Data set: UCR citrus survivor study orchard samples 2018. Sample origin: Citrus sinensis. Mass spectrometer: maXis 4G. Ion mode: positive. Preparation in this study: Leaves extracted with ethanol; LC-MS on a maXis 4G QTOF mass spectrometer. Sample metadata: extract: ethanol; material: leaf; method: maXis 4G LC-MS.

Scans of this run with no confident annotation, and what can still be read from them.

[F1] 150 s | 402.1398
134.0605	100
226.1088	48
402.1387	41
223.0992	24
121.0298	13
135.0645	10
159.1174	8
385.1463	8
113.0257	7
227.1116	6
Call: Tentative composition C17H24NO10+.
Fragment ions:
  m/z 134.0605 C8H8NO+
  m/z 159.1174 C12H15+
  m/z 223.0992 C15H13NO+•
  m/z 402.1387 C17H24NO10+ (precursor)

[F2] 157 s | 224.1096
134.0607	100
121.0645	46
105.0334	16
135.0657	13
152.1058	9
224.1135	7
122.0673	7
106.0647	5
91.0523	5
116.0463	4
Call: Tentative composition C12H18NOS+. The call may need more than this one scan.
Fragment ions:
  m/z 105.0334 C7H5O+ (C5H13NS lost)
  m/z 106.0647 C7H8N+ (C5H10OS lost)
  m/z 121.0645 C8H9O+ (C4H9NS lost)
  m/z 134.0607 C8H8NO+ (C4H10S lost)

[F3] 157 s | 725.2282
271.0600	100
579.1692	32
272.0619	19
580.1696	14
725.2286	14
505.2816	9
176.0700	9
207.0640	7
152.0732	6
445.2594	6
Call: [M+H]+ of C33H40O18; probably Ligustroflavone, CC1OC(OCC2OC(Oc3cc(O)c4c(=O)cc(-c5ccc(O)cc5)oc4c3)C(OC3OC(C)C(O)C(O)C3O)C(O)C2O)C(O)C(O)C1O or a near isomer.
Candidates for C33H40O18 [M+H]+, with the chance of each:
  Ligustroflavone, CC1OC(OCC2OC(Oc3cc(O)c4c(=O)cc(-c5ccc(O)cc5)oc4c3)C(OC3OC(C)C(O)C(O)C3O)C(O)C2O)C(O)C(O)C1O (0.15)
  something else (0.85)
Fragment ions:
  m/z 207.0640 C11H11O4+
  m/z 271.0600 C15H11O5+
  m/z 445.2594 C26H37O6+
  m/z 579.1692 C27H31O14+ (C6H10O4 lost)
  m/z 725.2286 C33H41O18+ (precursor)
